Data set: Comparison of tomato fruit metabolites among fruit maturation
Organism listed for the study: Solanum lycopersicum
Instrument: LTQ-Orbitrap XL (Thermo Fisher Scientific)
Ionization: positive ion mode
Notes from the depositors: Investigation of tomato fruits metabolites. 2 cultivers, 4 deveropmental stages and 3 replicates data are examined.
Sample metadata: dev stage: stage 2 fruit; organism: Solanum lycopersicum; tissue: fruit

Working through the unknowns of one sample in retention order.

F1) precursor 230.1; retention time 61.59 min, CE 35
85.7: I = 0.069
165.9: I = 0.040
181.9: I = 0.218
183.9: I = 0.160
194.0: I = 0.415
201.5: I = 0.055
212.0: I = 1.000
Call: Best ion formula, uncertain: C10H16NO5+. The call may need more than this one scan.

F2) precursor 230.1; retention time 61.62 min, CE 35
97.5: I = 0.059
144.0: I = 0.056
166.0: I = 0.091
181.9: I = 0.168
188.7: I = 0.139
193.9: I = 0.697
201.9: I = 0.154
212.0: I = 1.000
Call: Best ion formula, uncertain: C10H16NO5+. The call may need more than this one scan.

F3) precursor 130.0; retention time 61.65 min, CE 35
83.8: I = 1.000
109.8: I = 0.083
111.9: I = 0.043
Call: Best ion formula, uncertain: C5H8NO3+. The call may need more than this one scan.

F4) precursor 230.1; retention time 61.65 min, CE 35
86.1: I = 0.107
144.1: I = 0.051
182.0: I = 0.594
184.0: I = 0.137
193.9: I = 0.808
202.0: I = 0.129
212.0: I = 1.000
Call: Best ion formula, uncertain: C10H16NO5+. The call may need more than this one scan.

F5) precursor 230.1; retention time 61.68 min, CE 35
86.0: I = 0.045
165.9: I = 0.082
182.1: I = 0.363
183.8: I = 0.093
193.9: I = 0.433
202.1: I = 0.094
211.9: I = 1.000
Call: Best ion formula, uncertain: C10H16NO5+. The call may need more than this one scan.

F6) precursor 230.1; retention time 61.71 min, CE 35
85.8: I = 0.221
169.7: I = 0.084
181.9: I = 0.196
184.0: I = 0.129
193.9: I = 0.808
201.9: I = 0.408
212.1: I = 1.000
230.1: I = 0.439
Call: Best ion formula, uncertain: C10H16NO5+. The call may need more than this one scan.

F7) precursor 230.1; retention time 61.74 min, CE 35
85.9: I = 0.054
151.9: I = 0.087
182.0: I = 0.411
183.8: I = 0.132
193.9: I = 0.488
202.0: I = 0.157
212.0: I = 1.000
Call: Best ion formula, uncertain: C10H16NO5+. The call may need more than this one scan.

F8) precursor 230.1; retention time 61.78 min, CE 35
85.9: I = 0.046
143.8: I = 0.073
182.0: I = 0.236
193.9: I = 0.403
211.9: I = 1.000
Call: Best ion formula, uncertain: C10H16NO5+. The call may need more than this one scan.

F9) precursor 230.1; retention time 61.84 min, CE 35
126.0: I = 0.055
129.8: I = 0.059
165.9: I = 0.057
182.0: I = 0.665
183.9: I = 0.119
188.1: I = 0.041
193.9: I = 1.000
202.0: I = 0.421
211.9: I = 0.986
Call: Best ion formula, uncertain: C10H16NO5+. The call may need more than this one scan.

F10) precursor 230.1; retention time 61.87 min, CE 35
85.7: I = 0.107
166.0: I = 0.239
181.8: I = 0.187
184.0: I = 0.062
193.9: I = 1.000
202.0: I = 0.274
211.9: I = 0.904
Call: Best ion formula, uncertain: C10H16NO5+. The call may need more than this one scan.

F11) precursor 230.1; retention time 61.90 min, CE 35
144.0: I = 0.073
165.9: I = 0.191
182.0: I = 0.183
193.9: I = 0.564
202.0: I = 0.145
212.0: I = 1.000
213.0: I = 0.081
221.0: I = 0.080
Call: Best ion formula, uncertain: C10H16NO5+. The call may need more than this one scan.

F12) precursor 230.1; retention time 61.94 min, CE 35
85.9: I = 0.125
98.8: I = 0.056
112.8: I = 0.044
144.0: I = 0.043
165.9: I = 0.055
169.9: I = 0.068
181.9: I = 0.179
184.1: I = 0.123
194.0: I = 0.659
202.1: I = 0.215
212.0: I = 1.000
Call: Best ion formula, uncertain: C10H16NO5+. The call may need more than this one scan.

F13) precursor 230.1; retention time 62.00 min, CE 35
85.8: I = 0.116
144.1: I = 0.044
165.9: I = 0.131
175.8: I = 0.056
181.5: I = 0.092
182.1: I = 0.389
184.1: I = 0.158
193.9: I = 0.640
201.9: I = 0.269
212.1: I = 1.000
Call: Best ion formula, uncertain: C10H16NO5+. The call may need more than this one scan. Confidence 0.83.
Structure candidates for C10H15NO5 [M+H]+, most likely first: CC1OC(=O)C2(CO)N(C)C(=O)C(C)C12O, p=0.07; Cc1ncc(CO)c(C(O)C(O)CO)c1O, p=0.06; not listed, p=0.87

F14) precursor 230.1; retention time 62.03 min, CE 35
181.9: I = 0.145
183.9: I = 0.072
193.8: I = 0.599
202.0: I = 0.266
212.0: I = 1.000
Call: Best ion formula, uncertain: C10H16NO5+. The call may need more than this one scan.

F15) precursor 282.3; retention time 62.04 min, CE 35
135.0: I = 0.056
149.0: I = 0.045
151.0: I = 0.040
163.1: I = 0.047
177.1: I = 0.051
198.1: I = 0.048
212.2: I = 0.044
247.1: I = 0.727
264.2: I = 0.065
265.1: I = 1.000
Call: Best ion formula, uncertain: C18H36NO+. The call may need more than this one scan.

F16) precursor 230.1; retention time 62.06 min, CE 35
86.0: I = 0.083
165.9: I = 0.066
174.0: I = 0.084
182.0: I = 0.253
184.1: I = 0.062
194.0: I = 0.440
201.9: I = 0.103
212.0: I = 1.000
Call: Best ion formula, uncertain: C10H16NO5+. The call may need more than this one scan.

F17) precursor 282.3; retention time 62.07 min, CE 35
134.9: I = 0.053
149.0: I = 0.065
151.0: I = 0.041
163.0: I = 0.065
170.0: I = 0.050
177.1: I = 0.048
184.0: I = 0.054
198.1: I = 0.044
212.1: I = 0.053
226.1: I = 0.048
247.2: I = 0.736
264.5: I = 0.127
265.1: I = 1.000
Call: Best ion formula, uncertain: C18H36NO+. The call may need more than this one scan.

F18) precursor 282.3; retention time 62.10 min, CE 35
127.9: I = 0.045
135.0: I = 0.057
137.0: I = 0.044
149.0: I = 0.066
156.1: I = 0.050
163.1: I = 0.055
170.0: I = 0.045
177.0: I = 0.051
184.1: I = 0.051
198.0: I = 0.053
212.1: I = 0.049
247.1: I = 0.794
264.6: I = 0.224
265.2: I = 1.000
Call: Best ion formula, uncertain: C18H36NO+. The call may need more than this one scan.

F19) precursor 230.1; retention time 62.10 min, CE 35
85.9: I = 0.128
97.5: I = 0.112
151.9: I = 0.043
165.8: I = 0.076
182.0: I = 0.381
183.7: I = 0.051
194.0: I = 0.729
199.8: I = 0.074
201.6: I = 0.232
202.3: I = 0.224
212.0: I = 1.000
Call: Best ion formula, uncertain: C10H16NO5+. The call may need more than this one scan.

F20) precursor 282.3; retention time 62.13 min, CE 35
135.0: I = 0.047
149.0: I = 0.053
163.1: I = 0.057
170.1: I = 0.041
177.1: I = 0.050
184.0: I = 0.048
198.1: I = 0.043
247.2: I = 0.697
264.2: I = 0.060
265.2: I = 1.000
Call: Best ion formula, uncertain: C18H36NO+. The call may need more than this one scan.

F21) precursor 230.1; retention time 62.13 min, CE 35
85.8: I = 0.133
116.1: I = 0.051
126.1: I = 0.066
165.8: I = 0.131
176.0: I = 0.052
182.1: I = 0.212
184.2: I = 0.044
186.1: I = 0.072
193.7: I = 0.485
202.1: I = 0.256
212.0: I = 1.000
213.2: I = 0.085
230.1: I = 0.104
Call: Best ion formula, uncertain: C10H16NO5+. The call may need more than this one scan.

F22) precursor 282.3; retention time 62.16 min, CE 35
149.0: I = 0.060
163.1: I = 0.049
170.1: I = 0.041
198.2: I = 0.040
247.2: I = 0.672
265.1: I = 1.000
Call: Best ion formula, uncertain: C18H36NO+. The call may need more than this one scan.

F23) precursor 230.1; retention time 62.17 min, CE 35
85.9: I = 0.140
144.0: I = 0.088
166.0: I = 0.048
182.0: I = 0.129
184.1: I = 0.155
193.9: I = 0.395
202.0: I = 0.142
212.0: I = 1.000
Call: Best ion formula, uncertain: C10H16NO5+. The call may need more than this one scan.

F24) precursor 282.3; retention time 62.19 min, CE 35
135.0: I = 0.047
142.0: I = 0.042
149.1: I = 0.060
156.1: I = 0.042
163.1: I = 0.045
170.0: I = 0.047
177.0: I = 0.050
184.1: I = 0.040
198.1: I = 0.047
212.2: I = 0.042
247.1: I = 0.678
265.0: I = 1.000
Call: Best ion formula, uncertain: C18H36NO+. The call may need more than this one scan.

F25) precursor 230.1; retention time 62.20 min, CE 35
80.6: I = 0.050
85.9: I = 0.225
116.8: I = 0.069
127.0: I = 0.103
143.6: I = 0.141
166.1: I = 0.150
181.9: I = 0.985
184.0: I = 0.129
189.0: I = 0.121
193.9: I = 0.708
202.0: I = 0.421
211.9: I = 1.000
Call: Best ion formula, uncertain: C10H16NO5+. The call may need more than this one scan.

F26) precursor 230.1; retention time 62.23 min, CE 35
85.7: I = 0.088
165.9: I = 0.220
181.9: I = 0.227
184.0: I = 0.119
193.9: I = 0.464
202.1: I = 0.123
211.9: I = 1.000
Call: Best ion formula, uncertain: C10H16NO5+. The call may need more than this one scan.

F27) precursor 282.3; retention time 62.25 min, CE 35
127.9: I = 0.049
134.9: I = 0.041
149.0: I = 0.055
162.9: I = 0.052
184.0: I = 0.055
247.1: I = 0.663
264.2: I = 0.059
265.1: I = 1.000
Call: Best ion formula, uncertain: C18H36NO+. The call may need more than this one scan.

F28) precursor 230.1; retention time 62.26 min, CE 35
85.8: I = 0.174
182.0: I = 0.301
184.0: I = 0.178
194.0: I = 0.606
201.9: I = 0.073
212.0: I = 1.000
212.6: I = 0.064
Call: Best ion formula, uncertain: C10H16NO5+. The call may need more than this one scan.

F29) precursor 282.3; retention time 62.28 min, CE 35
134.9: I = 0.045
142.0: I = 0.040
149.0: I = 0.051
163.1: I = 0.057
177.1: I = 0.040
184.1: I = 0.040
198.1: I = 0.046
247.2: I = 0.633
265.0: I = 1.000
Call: Best ion formula, uncertain: C18H36NO+. The call may need more than this one scan.
